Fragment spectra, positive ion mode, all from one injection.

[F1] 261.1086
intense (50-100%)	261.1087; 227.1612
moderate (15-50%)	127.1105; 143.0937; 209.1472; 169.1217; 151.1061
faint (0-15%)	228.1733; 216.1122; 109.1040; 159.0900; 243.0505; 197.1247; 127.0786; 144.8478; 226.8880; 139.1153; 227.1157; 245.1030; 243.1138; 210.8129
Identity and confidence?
Best ion formula, uncertain: C13H18NaO4+. Another ion of the same compound would help confirm this. Much of the strong signal is not assigned to this ion. tR 2.9 min.

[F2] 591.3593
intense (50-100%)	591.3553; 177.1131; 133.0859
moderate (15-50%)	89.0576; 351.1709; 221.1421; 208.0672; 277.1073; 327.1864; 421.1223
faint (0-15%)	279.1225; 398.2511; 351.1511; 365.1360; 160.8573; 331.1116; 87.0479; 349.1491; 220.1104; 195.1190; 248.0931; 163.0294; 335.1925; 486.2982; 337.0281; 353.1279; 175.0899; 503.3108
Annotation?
Best ion formula, uncertain: C26H55O14+. A better scan would help confirm this. tR 2.9 min.

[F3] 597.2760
intense (50-100%)	289.1651 [C14H25O6+]; 253.1437 [C14H21O4+]
moderate (15-50%)	271.1526 [C14H23O5+]; 235.1304 [C14H19O3+]; 290.1606
faint (0-15%)	254.1433; 193.1186; 217.1268; 236.1389; 211.1281; 289.0760 [C8H17O11+]; 272.1603; 417.2067; 235.0862; 143.0668
Which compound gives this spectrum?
Ion C26H45O15+, likely [M+H]+ of C26H44O15; structure open. Confidence 0.90. tR 2.8 min.

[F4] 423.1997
intense (50-100%)	167.0696 [C9H11O3+]
moderate (15-50%)	405.1906 [C22H29O7+ loss of H2O]; 387.1795 [C22H27O6+ loss of 2 H2O]; 355.1554 [C21H23O5+ loss of CH8O3]
faint (0-15%)	193.0831; 168.0749; 163.0737 [C10H11O2+]; 179.0757; 356.1582; 406.1930; 177.0905 [C11H13O2+]; 237.1139 [C13H17O4+]
What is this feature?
Tentatively 5,5'-Dimethoxysecoisolariciresinol, COc1cc(CC(CO)C(CO)Cc2cc(OC)c(O)c(OC)c2)cc(OC)c1O (C22H30O8, [M+H]+). Class: Dibenzylbutane lignans. Confidence 0.57. tR 3.0 min.
Possible structures for C22H30O8 [M+H]+ (probability): 5,5'-Dimethoxysecoisolariciresinol, COc1cc(CC(CO)C(CO)Cc2cc(OC)c(O)c(OC)c2)cc(OC)c1O (0.57) | other (0.43)

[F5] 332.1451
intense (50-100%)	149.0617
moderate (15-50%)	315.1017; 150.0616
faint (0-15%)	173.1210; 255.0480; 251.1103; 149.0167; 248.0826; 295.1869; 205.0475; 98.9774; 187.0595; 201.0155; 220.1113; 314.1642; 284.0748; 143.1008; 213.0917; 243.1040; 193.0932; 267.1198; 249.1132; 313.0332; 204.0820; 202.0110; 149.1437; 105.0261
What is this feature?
The ion is C18H22NO5+. A better scan would help confirm this. Much of the strong signal is not assigned to this ion. tR 2.7 min.

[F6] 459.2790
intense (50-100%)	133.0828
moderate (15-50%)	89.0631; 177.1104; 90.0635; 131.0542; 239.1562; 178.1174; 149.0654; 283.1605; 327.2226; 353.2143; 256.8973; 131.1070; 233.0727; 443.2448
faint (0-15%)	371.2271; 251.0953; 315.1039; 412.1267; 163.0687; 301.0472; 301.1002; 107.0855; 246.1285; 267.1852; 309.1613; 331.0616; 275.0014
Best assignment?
Best ion formula, uncertain: C20H43O11+. Much of the strong signal is not assigned to this ion. tR 2.7 min.

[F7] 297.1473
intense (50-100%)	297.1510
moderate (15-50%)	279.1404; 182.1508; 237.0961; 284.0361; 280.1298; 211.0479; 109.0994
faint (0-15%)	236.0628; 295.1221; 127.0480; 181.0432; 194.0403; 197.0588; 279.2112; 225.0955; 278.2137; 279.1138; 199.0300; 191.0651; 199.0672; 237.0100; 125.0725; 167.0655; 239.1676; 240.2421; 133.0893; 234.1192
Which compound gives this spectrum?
Best ion formula, uncertain: C19H21O3+. Much of the strong signal is not assigned to this ion. tR 2.9 min.

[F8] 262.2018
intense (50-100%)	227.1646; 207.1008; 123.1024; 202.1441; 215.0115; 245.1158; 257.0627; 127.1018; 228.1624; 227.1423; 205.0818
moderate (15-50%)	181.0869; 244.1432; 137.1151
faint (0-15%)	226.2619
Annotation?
The ion is C13H28NO4+. A better scan would help confirm this. tR 2.9 min.

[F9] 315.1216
intense (50-100%)	149.0585 [C9H9O2+]
faint (0-15%)	105.0367; 150.0657; 295.1361; 296.2012; 149.0090
What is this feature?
Tentatively Diethylene glycol dibenzoate, O=C(OCCOCCOC(=O)c1ccccc1)c1ccccc1 (C18H18O5, [M+H]+). A better scan would help confirm this. Confidence 0.59. tR 2.7 min.
Possible structures for C18H18O5 [M+H]+ (probability): Diethylene glycol dibenzoate, O=C(OCCOCCOC(=O)c1ccccc1)c1ccccc1 (0.59) | other (0.41)

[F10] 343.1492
intense (50-100%)	163.0746 [C10H11O2+ from *CC(C)OC(=O)c1ccccc1]
moderate (15-50%)	137.0609 [C8H9O2+]; 164.0806; 181.0500 [C9H9O4+]
faint (0-15%)	327.1409; 171.0836; 153.0969; 105.0326 [C7H5O+ benzoyl]; 295.1418; 327.1804; 325.1309; 149.0082; 121.0539; 267.1447; 268.1394; 258.1706; 113.0638; 295.1143; 325.1949; 321.0426; 95.0485 [C6H7O+]; 295.0842
Annotation?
[M+H]+ of C20H22O5, probably Di(propylene glycol) dibenzoate, CC(COCC(C)OC(=O)c1ccccc1)OC(=O)c1ccccc1. A better scan would help confirm this. Confidence 0.78. tR 3.0 min.
Possible structures for C20H22O5 [M+H]+ (probability): Di(propylene glycol) dibenzoate, CC(COCC(C)OC(=O)c1ccccc1)OC(=O)c1ccccc1 (0.78) | 2-(2-benzoyloxypropoxy)propyl benzoate, CC(COC(=O)c1ccccc1)OCC(C)OC(=O)c1ccccc1 (0.03) | other (0.19)

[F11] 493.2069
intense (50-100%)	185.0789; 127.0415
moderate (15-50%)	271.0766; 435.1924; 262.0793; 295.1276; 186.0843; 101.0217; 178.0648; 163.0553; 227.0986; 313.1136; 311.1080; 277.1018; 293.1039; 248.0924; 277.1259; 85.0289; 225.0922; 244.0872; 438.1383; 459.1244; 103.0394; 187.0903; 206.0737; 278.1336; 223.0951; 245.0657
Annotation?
Low-mass fragments fit 85.0289 C4H5O2+. No formula scored well. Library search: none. tR 2.7 min.

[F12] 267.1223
intense (50-100%)	249.1110 [C15H13N4+ loss of H2O]
faint (0-15%)	187.0726; 250.1184; 250.0775; 159.0707; 204.0788; 127.0726
Best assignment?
Tentatively fepitrizol, Cn1nc(-c2cccnc2)nc1-c1ccccc1CO (C15H14N4O, [M+H]+). A better scan would help confirm this. Confidence 0.66. tR 2.9 min.
Possible structures for C15H14N4O [M+H]+ (probability): fepitrizol, Cn1nc(-c2cccnc2)nc1-c1ccccc1CO (0.66) | other (0.34)

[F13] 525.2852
intense (50-100%)	525.2856 [precursor]
faint (0-15%)	181.0497 [C9H9O4+]; 219.1005; 281.1404 [C15H21O5+]; 181.0213; 343.0886 [C9H20NaO12+]; 220.1051; 241.0742; 199.0357; 247.0865; 325.0746 [C9H18NaO11+]; 189.0964; 197.9131; 237.1224; 365.1400 [C13H26NaO10+]; 237.1052; 343.1247 [C12H23O11+]; 237.0277; 133.0986; 209.0962; 265.1216; 184.0782; 287.1121; 337.1067; 366.1382; 505.3035; 184.0343; 227.0816
What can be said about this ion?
[M+Na]+ of C22H46O12, probably undecaethylene glycol, OCCOCCOCCOCCOCCOCCOCCOCCOCCOCCOCCO. Class: Organooxygen compounds. Another ion of the same compound would help confirm this. Confidence 0.76. tR 2.8 min.

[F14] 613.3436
intense (50-100%)	267.1544
moderate (15-50%)	268.1222; 366.1290; 231.0612; 268.1591; 227.0603; 149.0386; 337.1078; 299.0984 [C10H19O10+]
faint (0-15%)	176.9609; 123.0420; 471.0874; 567.3276; 233.0594; 385.1477; 485.2805; 345.1754 [C13H29O10+]; 367.1292; 204.0933; 369.2002; 255.1223; 271.1561 [C14H23O5+]; 394.2444; 179.0758; 204.9643; 337.0789; 167.0826; 446.1126
Best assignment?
[M+Na]+ of C26H54O14, probably HO-PEG13-OH, OCCOCCOCCOCCOCCOCCOCCOCCOCCOCCOCCOCCOCCO. Another ion of the same compound would help confirm this. Confidence 0.73. tR 3.0 min.

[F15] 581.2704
intense (50-100%)	267.1554 [C13H24NaO4+]
moderate (15-50%)	268.1600
faint (0-15%)	337.0992; 309.1866 [C21H25O2+]; 338.0966
Best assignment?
Ion C31H42NaO9+, likely [M+Na]+ of C31H42O9; structure open. A better scan would help confirm this. Confidence 0.71. tR 3.0 min.

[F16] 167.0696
intense (50-100%)	105.0328 [C7H5O+ loss of C2H6O2]
moderate (15-50%)	123.0448 [C7H7O2+ loss of C2H4O]
faint (0-15%)	106.0248; 125.0977
Best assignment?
Ion C9H11O3+, likely [M+H]+ of C9H10O3; structure open. Confidence 0.89. tR 3.0 min.
Possible structures for C9H10O3 [M+H]+ (probability): 2-Hydroxyethyl benzoate, O=C(OCCO)c1ccccc1 (0.29) | other (0.71)

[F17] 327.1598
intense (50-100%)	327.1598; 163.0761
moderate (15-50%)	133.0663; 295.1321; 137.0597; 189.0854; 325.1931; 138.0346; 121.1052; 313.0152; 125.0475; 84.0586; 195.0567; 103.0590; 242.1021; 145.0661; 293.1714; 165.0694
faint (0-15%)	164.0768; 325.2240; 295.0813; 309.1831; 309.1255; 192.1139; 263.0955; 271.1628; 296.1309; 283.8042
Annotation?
Best ion formula, uncertain: C20H23O4+. tR 3.0 min.

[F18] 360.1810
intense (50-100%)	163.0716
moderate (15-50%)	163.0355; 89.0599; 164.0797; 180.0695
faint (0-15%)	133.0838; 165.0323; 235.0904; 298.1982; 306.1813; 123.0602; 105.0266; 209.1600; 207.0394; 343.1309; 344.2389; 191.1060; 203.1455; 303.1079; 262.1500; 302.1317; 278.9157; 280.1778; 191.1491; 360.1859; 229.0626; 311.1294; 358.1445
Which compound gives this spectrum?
The ion is C20H26NO5+. A better scan would help confirm this. Much of the strong signal is not assigned to this ion. tR 3.1 min.

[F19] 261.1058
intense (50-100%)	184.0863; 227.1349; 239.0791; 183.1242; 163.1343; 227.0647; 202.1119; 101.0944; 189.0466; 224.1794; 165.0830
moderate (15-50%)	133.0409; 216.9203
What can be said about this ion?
Best ion formula, uncertain: C13H18NaO4+. Another ion of the same compound would help confirm this. tR 3.0 min.

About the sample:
Source: Homo sapiens
Acquired on: maXis
Preparation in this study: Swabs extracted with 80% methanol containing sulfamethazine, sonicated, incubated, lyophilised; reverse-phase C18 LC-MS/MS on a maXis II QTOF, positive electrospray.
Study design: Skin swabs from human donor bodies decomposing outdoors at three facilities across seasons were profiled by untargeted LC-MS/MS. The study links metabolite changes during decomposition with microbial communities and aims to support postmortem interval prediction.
Clinical group: deceased
Method: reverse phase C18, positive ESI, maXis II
Material: skin swab
Treatment: decomposition of donor body outdoors
Extract: 80% methanol
Dataset: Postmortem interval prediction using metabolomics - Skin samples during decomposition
